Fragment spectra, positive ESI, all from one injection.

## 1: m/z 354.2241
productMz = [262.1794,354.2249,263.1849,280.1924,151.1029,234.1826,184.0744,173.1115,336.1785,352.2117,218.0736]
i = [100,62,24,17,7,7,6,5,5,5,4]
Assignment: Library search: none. Ranked ion formulas (unconfirmed): C19H32NO5+ (score 0.72, explains 62%). Top candidate: [M+H]+ of C19H31NO5. Under C19H32NO5+: main product ions: 280.1924 C16H26NO3+, 262.1794 C16H24NO2+, 184.0744 C12H10NO+. RT = 3.7 min

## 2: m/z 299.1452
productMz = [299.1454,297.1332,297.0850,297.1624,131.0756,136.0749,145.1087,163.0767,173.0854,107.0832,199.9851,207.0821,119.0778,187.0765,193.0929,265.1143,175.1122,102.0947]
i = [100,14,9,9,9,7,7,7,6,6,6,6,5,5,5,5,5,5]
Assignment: Tentative composition C13H24NaO6+. This ion alone may not settle the call. RT = 4.0 min

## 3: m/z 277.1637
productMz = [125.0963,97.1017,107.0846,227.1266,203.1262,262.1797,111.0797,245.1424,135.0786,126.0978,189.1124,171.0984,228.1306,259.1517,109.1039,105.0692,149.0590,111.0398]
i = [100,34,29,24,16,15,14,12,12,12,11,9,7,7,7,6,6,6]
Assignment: Ion C13H25O6+, likely [M+H]+ of C13H24O6; structure open. RT = 3.9 min.
Assigned peaks: 97.1017 C7H13+; 105.0692 C8H9+; 107.0846 C8H11+; 111.0797 C7H11O+; 125.0963 C8H13O+; 149.0590 C9H9O2+; 189.1124 C9H17O4+ (C4H8O2 lost); 203.1262 C10H19O4+ (C3H6O2 lost); 227.1266 C12H19O4+ (CH6O2 lost); 259.1517 C13H23O5+ (H2O lost)
Chance of each structure for C13H24O6 [M+H]+: bis(2-hydroxyethyl) nonanedioate, O=C(CCCCCCCC(=O)OCCO)OCCO: 17%; 9-O-(2,3-dihydroxypropyl) 1-O-methyl nonanedioate, COC(=O)CCCCCCCC(=O)OCC(O)CO (in silico): 12%; 9-[2-(2-hydroxyethoxy)ethoxy]-9-oxononanoic acid, O=C(O)CCCCCCCC(=O)OCCOCCO: 4%; not listed: 67%

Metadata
Source given for the study: animalia
Mass spectrometer: maXis
Preparation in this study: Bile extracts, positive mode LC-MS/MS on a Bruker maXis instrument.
Method: positive mode LC-MS/MS, maXis
Material: bile
Data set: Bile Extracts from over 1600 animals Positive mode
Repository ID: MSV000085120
